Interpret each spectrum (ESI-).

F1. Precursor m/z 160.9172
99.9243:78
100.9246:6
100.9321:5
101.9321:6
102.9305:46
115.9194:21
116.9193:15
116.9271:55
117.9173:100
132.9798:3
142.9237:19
Reads as inorganic or metal-containing ion. The spectrum may be mixed. RT 8.9 min. CE 21.5.

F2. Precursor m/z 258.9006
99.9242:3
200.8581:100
Reads as inorganic or metal-containing ion. A better scan would help confirm this. RT 8.9 min. CE 21.5.

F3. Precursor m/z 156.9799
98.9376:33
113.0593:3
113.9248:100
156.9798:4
Reads as inorganic or metal-containing ion. RT 8.9 min. CE 21.5.

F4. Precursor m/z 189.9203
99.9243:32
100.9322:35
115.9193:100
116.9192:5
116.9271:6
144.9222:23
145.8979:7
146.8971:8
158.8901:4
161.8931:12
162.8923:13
Reads as inorganic or metal-containing ion. RT 8.9 min. CE 21.5.

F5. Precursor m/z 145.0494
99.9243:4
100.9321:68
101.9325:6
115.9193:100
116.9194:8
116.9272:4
Reads as inorganic or metal-containing ion. The spectrum may be mixed. RT 8.9 min. CE 21.5.

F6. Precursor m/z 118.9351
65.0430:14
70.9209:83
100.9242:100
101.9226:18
Reads as inorganic or metal-containing ion. The spectrum may be mixed. RT 8.9 min. CE 21.5.

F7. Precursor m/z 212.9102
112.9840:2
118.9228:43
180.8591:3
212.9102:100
Reads as inorganic or metal-containing ion. RT 9.0 min. CE 21.5.

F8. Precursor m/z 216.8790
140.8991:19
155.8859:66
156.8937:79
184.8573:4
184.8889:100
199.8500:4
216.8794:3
Reads as inorganic or metal-containing ion. RT 9.0 min. CE 21.5.

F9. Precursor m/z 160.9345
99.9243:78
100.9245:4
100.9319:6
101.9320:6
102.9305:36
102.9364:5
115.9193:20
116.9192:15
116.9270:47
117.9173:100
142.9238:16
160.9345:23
Reads as inorganic or metal-containing ion. The spectrum may be mixed. RT 9.0 min. CE 21.5.

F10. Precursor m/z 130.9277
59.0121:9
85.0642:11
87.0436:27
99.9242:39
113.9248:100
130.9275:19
Reads as inorganic or metal-containing ion. RT 9.0 min. CE 21.5.

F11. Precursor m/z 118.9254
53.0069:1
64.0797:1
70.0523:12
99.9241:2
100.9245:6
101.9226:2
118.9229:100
Reads as inorganic or metal-containing ion. RT 9.0 min. CE 21.5.

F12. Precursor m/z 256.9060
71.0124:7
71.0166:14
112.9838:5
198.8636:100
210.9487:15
Reads as inorganic or metal-containing ion. A better scan would help confirm this. RT 9.0 min. CE 21.5.

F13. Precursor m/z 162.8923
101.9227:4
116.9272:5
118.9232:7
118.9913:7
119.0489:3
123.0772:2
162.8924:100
Reads as inorganic or metal-containing ion. A better scan would help confirm this. RT 9.0 min. CE 21.5.

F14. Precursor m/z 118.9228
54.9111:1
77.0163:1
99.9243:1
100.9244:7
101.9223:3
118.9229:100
Reads as inorganic or metal-containing ion. RT 9.0 min. CE 21.5.

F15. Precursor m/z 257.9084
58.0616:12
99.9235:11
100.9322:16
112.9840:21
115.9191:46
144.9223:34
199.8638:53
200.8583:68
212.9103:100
Reads as inorganic or metal-containing ion. RT 9.0 min. CE 21.5.

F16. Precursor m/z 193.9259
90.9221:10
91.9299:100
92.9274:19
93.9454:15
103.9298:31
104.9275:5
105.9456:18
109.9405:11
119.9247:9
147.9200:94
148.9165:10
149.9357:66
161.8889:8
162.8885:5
Reads as inorganic or metal-containing ion. RT 9.0 min. CE 21.5.

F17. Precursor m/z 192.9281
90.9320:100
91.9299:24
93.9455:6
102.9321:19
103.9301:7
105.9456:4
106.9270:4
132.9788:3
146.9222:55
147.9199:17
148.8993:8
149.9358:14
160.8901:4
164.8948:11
Reads as inorganic or metal-containing ion. RT 9.0 min. CE 21.5.

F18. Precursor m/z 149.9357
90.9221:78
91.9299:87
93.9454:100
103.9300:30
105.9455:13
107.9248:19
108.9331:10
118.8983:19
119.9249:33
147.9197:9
Reads as inorganic or metal-containing ion. RT 9.0 min. CE 21.5.

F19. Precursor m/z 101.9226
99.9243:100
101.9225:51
Reads as inorganic or metal-containing ion. A better scan would help confirm this. The spectrum may be mixed. RT 9.0 min. CE 21.5.

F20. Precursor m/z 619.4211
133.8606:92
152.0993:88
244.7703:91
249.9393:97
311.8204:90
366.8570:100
Tentative composition C36H59O8-. Some main peaks are unassigned, so the spectrum may be mixed. RT 9.0 min. CE 21.5.

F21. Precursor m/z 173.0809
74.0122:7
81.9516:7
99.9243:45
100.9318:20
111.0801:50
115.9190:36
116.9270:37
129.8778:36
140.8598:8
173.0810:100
Reads as inorganic or metal-containing ion. RT 9.0 min. CE 21.5.

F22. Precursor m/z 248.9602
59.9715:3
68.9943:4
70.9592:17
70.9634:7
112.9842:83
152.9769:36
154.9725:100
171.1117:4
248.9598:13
Reads as inorganic or metal-containing ion. RT 9.0 min. CE 21.5.

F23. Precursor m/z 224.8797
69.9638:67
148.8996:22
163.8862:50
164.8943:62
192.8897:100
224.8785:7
Reads as inorganic or metal-containing ion. RT 9.0 min. CE 21.5.

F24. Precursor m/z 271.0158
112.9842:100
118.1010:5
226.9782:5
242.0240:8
Reads as inorganic or metal-containing ion. RT 9.0 min. CE 21.5.

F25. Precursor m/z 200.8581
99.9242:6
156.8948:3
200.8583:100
Reads as inorganic or metal-containing ion. A better scan would help confirm this. RT 9.0 min. CE 21.5.

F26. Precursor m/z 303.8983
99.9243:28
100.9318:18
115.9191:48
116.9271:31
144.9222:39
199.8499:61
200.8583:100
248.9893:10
Reads as inorganic or metal-containing ion. RT 9.1 min. CE 21.5.

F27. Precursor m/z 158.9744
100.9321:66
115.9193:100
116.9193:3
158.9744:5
Reads as inorganic or metal-containing ion. RT 9.1 min. CE 21.5.

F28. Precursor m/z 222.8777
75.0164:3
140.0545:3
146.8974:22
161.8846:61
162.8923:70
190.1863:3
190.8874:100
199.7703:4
Reads as inorganic or metal-containing ion. RT 9.1 min. CE 21.5.

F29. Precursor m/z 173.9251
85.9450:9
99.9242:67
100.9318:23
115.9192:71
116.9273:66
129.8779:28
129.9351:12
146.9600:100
Reads as inorganic or metal-containing ion. RT 9.1 min. CE 21.5.

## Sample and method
Organism or sample type: Solanum lycopersicum
MS platform: Thermo Q Exactive Plus Orbitrap
Material: roots
Method: C30 reversed phase, negative mode
Strain: Moneymaker
Treatment: control (no waterlogging)
Extract: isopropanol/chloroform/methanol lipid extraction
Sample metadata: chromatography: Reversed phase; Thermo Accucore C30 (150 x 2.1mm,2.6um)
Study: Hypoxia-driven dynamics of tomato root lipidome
